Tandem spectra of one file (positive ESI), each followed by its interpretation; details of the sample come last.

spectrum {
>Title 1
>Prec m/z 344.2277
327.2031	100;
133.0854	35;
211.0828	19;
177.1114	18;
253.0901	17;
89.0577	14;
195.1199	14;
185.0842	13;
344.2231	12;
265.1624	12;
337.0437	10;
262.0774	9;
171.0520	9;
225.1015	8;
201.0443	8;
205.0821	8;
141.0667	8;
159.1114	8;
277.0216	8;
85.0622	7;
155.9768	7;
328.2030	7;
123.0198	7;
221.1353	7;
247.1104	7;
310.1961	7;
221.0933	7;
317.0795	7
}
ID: Ion formula probably C14H34NO8+. A better scan would help confirm this. tR 124 s.

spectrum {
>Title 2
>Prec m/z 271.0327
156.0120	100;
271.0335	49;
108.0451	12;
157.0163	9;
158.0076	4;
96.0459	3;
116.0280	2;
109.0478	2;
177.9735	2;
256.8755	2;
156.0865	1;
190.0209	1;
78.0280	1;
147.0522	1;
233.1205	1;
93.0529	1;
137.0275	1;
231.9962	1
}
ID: Ion formula C9H11N4O2S2+; adduct and structure open. A better scan would help confirm this. tR 124 s.
Peak formulas, by exact mass: m/z 271.0335 C9H11N4O2S2+ (precursor); m/z 156.0120 C6H6NO2S+; m/z 108.0451 C6H6NO+

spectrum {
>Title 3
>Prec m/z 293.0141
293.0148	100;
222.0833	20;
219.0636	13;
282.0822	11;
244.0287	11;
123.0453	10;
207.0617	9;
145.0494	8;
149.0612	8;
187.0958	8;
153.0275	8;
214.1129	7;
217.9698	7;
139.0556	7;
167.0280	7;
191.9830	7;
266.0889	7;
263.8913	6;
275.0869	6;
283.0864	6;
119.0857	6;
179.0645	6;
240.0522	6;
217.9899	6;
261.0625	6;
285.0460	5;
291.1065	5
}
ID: Ion formula C9H10N4NaO2S2+; adduct and structure open. This ion alone may not settle the call. tR 126 s.

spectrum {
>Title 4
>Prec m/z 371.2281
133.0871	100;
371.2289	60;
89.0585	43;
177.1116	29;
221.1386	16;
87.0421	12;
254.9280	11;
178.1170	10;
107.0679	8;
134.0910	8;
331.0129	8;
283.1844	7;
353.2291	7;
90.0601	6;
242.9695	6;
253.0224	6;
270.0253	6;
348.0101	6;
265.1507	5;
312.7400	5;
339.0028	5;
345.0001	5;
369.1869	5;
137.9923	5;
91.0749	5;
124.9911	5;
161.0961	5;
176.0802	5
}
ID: Ion formula probably C16H35O9+. tR 134 s.

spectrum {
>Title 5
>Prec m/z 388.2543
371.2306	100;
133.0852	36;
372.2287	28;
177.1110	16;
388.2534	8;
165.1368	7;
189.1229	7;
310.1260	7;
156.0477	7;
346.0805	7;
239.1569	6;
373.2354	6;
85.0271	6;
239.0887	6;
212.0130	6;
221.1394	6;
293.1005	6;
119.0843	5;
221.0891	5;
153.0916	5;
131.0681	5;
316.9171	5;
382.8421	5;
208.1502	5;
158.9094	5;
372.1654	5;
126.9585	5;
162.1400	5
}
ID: Ion formula probably C16H38NO9+. A better scan would help confirm this. tR 136 s.

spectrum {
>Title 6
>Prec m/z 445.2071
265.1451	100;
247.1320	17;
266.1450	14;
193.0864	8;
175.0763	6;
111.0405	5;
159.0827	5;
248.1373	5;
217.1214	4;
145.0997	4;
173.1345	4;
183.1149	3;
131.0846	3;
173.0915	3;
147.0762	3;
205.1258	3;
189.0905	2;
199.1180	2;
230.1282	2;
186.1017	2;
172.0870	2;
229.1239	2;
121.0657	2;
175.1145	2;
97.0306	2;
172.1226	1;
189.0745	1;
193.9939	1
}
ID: Ion formula C21H33O10+; adduct and structure open. A better scan would help confirm this. tR 139 s.

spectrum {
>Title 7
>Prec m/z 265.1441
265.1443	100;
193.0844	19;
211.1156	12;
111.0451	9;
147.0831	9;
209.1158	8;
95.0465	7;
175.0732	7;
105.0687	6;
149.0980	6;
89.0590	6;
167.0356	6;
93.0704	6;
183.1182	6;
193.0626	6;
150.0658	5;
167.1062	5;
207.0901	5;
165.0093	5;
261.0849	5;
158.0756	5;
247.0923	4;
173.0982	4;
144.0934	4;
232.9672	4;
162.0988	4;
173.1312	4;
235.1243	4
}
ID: Ion formula C15H21O4+; adduct and structure open. A better scan would help confirm this. tR 140 s.

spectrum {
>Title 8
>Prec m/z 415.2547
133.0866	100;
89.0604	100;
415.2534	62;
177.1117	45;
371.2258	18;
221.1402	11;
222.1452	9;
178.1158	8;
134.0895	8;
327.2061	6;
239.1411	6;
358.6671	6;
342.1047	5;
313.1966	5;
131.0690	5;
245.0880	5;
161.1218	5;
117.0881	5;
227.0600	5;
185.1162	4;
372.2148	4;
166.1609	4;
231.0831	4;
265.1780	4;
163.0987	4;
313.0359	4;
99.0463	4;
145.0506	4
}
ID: Likely Nonaethylene glycol, OCCOCCOCCOCCOCCOCCOCCOCCOCCO (C18H38O10, [M+H]+). Likely class: Organooxygen compounds. A better scan would help confirm this. tR 144 s.
Peak formulas, by exact mass: m/z 415.2534 C18H39O10+ (precursor); m/z 371.2258 C16H35O9+ (C2H4O lost); m/z 185.1162 C10H17O3+; m/z 177.1117 C8H17O4+; m/z 133.0866 C6H13O3+; m/z 89.0604 C4H9O2+
Structure candidates for C18H38O10 [M+H]+, most likely first: Nonaethylene glycol, OCCOCCOCCOCCOCCOCCOCCOCCOCCO: 0.89; something else: 0.11

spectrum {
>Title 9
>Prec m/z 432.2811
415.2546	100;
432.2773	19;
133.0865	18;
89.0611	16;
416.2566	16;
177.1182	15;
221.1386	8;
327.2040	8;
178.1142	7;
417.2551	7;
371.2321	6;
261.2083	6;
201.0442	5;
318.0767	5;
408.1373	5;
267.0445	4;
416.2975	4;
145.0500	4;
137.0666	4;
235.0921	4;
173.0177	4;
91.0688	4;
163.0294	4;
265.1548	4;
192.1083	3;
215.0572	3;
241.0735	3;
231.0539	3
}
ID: Ion formula probably C18H42NO10+. This ion alone may not settle the call. tR 144 s.
Peak formulas, by exact mass: m/z 432.2773 C18H42NO10+ (precursor); m/z 415.2546 C18H39O10+ (NH3 lost); m/z 221.1386 C10H21O5+; m/z 145.0500 C6H9O4+; m/z 133.0865 C6H13O3+

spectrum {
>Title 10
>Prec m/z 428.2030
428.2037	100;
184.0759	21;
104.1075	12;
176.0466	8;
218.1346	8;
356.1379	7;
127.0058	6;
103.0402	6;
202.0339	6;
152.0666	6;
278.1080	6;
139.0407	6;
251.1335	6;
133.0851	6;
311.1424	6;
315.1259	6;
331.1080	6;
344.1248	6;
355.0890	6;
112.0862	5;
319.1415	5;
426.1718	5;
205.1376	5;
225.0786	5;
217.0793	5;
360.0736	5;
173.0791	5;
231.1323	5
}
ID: Ion formula probably C17H35NO9P+. A better scan would help confirm this. tR 146 s.

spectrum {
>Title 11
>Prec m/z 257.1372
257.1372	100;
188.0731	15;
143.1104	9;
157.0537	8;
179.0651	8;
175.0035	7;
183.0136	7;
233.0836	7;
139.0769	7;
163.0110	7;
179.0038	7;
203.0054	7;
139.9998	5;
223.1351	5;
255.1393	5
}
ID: Ion formula probably C13H21O5+. A better scan would help confirm this. tR 148 s.

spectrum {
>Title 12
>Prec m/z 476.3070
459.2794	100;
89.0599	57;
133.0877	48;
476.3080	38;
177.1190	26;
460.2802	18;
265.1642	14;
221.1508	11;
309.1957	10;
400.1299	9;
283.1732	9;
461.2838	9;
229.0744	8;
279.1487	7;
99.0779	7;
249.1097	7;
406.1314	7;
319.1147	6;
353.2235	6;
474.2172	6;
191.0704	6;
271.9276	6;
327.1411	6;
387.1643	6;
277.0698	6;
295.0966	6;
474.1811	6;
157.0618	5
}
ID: Ion formula probably C20H46NO11+. tR 150 s.
Peak formulas, by exact mass: m/z 476.3080 C20H46NO11+ (precursor); m/z 459.2794 C20H43O11+ (NH3 lost); m/z 191.0704 C11H11O3+; m/z 89.0599 C4H9O2+

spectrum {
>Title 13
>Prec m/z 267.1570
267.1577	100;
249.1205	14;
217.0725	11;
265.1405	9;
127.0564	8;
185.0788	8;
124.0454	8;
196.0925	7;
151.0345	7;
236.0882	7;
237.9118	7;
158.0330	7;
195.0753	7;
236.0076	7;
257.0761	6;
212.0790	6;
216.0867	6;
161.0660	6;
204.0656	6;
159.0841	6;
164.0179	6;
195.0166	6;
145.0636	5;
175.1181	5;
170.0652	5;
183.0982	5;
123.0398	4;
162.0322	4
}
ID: Ion formula probably C13H24NaO4+. A better scan would help confirm this. tR 150 s.

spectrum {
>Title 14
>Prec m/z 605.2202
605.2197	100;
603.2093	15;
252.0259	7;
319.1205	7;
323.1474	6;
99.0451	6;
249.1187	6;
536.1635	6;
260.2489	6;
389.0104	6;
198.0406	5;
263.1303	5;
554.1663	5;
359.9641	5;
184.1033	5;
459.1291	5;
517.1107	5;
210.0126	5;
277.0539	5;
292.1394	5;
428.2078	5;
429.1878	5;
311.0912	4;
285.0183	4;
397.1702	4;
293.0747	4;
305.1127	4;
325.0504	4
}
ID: Ion formula probably C28H38NaO13+. A better scan would help confirm this. tR 152 s.

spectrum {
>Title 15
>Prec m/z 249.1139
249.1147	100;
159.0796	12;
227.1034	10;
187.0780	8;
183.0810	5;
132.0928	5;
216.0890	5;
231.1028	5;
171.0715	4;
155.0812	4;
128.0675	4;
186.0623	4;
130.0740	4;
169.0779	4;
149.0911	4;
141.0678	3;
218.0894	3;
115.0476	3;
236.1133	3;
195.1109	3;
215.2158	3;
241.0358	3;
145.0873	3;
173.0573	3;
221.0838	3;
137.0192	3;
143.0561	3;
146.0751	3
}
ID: Losses from the precursor: H2O to 231.1028. tR 152 s.

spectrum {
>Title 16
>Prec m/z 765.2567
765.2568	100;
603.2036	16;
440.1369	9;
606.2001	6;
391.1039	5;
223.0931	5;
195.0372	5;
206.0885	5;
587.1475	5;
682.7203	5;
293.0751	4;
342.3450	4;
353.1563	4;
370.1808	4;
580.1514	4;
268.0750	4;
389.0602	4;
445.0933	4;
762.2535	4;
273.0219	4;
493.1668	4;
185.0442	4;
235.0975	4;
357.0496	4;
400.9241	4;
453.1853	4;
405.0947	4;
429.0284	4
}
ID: Ion formula C34H46NaO18+; adduct and structure open. A better scan would help confirm this. tR 153 s.

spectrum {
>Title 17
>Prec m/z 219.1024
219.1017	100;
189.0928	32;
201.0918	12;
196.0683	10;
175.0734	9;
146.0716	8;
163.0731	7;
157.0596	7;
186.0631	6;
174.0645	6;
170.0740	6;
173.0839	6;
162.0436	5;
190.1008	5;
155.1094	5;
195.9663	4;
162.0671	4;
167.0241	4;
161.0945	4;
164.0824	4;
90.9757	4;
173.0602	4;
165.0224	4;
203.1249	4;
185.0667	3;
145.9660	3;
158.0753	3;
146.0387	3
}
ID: Ion formula probably C13H15O3+. A better scan would help confirm this. tR 154 s.

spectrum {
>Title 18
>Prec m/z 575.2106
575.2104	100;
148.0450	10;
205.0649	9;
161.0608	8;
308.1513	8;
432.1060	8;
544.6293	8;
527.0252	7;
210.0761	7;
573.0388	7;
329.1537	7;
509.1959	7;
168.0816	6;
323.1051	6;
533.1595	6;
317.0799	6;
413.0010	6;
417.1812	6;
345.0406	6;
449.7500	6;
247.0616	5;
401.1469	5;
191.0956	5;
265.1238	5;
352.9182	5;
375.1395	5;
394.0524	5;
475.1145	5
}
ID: Ion formula probably C27H36NaO12+. A better scan would help confirm this. tR 154 s.

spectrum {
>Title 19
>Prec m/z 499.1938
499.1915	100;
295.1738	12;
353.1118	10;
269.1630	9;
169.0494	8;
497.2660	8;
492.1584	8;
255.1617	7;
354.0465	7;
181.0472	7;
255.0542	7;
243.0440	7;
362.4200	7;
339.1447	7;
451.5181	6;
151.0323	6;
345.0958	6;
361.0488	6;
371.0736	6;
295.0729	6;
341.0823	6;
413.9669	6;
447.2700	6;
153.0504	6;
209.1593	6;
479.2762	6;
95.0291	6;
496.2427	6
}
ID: Ion formula probably C25H32NaO9+. A better scan would help confirm this. tR 155 s.
